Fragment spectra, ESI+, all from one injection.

Spectrum(id="F1", pepmass=858.5242, peaks={59.0620: 1.96, 184.0655: 1.11, 184.0755: (7.54, "C12H10NO+"), 196.0717: 1.53, 207.9993: (5.65, "C3H8NNaO6P+"), 208.0163: 1.18, 262.0491: 5.46, 651.5387: 4.19, 673.5181: 18.80, 757.5712: 0.75, 830.5751: 8.67, 858.5359: (100.00, "C46H78NNaO10P+ (precursor)")})
Call: Tentatively the lipid PS 40:6 (C46H78NO10P, [M+Na]+). (p = 0.61). Retention 5.8 min.

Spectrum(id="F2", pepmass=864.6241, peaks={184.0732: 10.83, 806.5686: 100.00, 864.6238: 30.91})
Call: Best ion formula, uncertain: C46H88NO13+. What was isolated is the M+2 isotope of that ion. Retention 5.9 min.

Spectrum(id="F3", pepmass=772.5284, peaks={184.0777: 0.63, 290.2808: 1.04, 385.2740: (29.96, "C25H37O3+"), 388.2604: (18.09, "C20H39NO4P+"), 462.2950: 0.90, 508.2824: (2.34, "C27H43NO6P+"), 581.5267: (1.38, "C40H69O2+"), 581.5563: 1.53, 582.5436: 2.80, 583.5475: (3.85, "C40H71O2+"), 631.5085: (10.13, "C43H67O3+"), 754.5111: 0.93, 758.5817: 2.64, 772.5244: (100.00, "C45H75NO7P+ (precursor)")})
Call: Likely the lipid PE O-40:9 (C45H74NO7P, [M+H]+). (p = 0.70). Retention 6.2 min.

Spectrum(id="F4", pepmass=722.5113, peaks={81.0712: 0.88, 133.0752: 1.12, 133.0988: 0.84, 135.1133: 2.36, 159.1139: 0.92, 184.0738: (14.04, "C5H15NO4P+"), 185.0760: 4.42, 185.1217: 1.32, 186.0716: 1.33, 266.2775: 1.99, 279.2599: 2.58, 328.2628: (1.76, "C22H34NO+"), 359.2594: (38.84, "C23H35O3+"), 364.2611: (20.06, "C18H39NO4P+"), 482.2510: 1.60, 581.4551: 4.70, 581.4971: 15.16, 704.5181: 3.23, 722.5121: (100.00, "C41H73NO7P+ (precursor)")})
Call: Best ion formula, uncertain: C41H73NO7P+. This ion alone may not settle the call. (p = 0.84). Retention 6.3 min.

Spectrum(id="F5", pepmass=790.5534, peaks={125.0000: 3.35, 184.0733: 67.14, 480.3449: 2.40, 550.3299: 5.41, 605.5508: 2.75, 649.5189: (100.00, "C36H74O7P+"), 788.0493: 3.06})
Call: Best ion formula, uncertain: C40H82NNaO10P+. This ion alone may not settle the call. (p = 0.86). Retention 6.4 min.

Spectrum(id="F6", pepmass=444.3317, peaks={121.0664: 21.55, 165.0868: 2.10, 209.1147: 2.36, 315.1785: 34.35, 315.1925: 11.59, 427.3052: (82.42, "C24H43O6+ loss of NH3"), 444.3325: (100.00, "C24H46NO6+ (precursor)")})
Call: Best ion formula, uncertain: C24H46NO6+. The call may need more than this one scan. (p = 0.76). Retention 6.6 min.
Chance of each structure for C24H42O6 [M+NH4]+: CC(C)(C)CC(C)(C)c1ccc(OCCOCCOCCOCCOCCO)cc1: 0.52; something else: 0.48

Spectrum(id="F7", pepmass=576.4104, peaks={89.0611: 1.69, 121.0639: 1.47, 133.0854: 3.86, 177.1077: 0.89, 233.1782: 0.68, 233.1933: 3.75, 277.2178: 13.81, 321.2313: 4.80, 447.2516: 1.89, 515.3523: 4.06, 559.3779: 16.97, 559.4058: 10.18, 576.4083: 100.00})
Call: Best ion formula, uncertain: C30H58NO9+. The call may need more than this one scan. Retention 6.6 min.

Spectrum(id="F8", pepmass=757.6234, peaks={125.0023: 0.87, 146.9832: 1.83, 184.0726: (34.18, "C5H15NO4P+"), 328.2950: 1.07, 329.2936: (1.67, "C22H37N2+"), 552.4898: 1.55, 552.5172: 2.17, 574.4908: 3.85, 614.5159: 0.98, 614.5331: 2.77, 615.5082: (2.61, "C36H72O5P+"), 615.5259: 0.98, 615.5530: 0.98, 616.5298: 14.26, 616.5574: 3.52, 697.4901: 1.04, 698.4760: 2.78, 736.6037: 1.07, 739.6273: 3.58, 755.2161: 1.81, 757.6133: 100.00})
Call: Likely the lipid SM 38:2;O2 (C43H85N2O6P, [M+H]+). (p = 0.78). Retention 6.7 min.

Spectrum(id="F9", pepmass=813.6324, peaks={184.0732: (100.00, "C5H15NO4P+"), 185.0764: 34.96, 186.0774: 22.32})
Call: Best ion formula, uncertain: C42H90N2O10P+. This ion alone may not settle the call. (p = 0.62). Retention 6.9 min.

Spectrum(id="F10", pepmass=546.5246, peaks={250.2522: (8.26, "C17H32N+"), 262.2544: (44.70, "C18H32N+"), 264.2723: 2.43, 280.2674: 4.58, 417.2139: 4.57, 546.5261: (100.00, "C36H68NO2+ (precursor)")})
Call: Tentatively the lipid Cer 36:2;O2 (C36H69NO3, [M+H-H2O]+). (p = 0.63). Retention 7.0 min.

Spectrum(id="F11", pepmass=656.5206, peaks={121.1057: 3.83, 135.1151: 2.02, 145.0999: 3.15, 237.2200: 6.70, 293.2296: 11.93, 311.2594: (89.06, "C19H35O3+"), 385.2665: 14.23, 385.2816: 3.42, 579.5325: 6.29, 591.3587: 6.35, 591.3810: 8.47, 621.4831: 9.41, 621.5172: 8.68, 639.4921: 17.98, 639.5277: 9.54, 656.5294: (100.00, "C41H70NO5+ (precursor)")})
Call: Best ion formula, uncertain: C41H70NO5+. Retention 7.0 min.

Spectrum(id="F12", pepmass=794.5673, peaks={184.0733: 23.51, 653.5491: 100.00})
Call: Ion formula C45H81NO8P+; adduct and structure open. Retention 7.3 min.

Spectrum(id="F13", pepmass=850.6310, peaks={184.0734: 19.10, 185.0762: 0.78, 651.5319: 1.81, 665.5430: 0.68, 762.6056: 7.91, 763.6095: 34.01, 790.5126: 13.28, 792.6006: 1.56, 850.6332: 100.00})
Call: Best ion formula, uncertain: C49H89NO8P+. Retention 7.3 min.

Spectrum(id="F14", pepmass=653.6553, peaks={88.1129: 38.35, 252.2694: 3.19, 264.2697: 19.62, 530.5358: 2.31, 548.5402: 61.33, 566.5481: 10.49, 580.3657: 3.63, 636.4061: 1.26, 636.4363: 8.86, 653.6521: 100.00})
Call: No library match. Formula candidates: C41H85N2O3+ 0.30. By mass alone: 88.1129 C5H14N+. Retention 7.4 min.

Spectrum(id="F15", pepmass=778.5737, peaks={294.3152: (2.27, "C20H40N+"), 307.2993: 1.90, 386.2755: 1.23, 387.2901: (49.10, "C25H39O3+"), 392.2928: 21.08, 510.2968: (3.37, "C27H45NO6P+"), 637.5555: (15.15, "C43H73O3+"), 760.5587: 2.34, 761.3094: 4.89, 778.5735: (100.00, "C45H81NO7P+ (precursor)")})
Call: Tentatively the lipid PE O-40:6 (C45H80NO7P, [M+H]+). (p = 0.54). Retention 7.4 min.

Spectrum(id="F16", pepmass=790.5755, peaks={184.0731: (100.00, "C5H15NO4P+"), 185.0765: 23.32, 186.0774: 8.32, 385.2734: 49.86, 406.3083: (19.28, "C21H45NO4P+"), 649.5533: 16.22, 788.1044: 5.05})
Call: Best ion formula, uncertain: C46H81NO7P+. Likely class: Glycerophospholipids. (p = 0.87). Retention 7.4 min.

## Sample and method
Organism: Rattus norvegicus
Sample: method: positive mode; strain: low capacity runner (LCR); treatment: 10 minutes exercise; material: isolated skeletal muscle mitochondria (gastrocnemius)
Study: Metabolomics Workbench ST000671 - GNPS - LCR/HCR rat mitochondrial study
Accession: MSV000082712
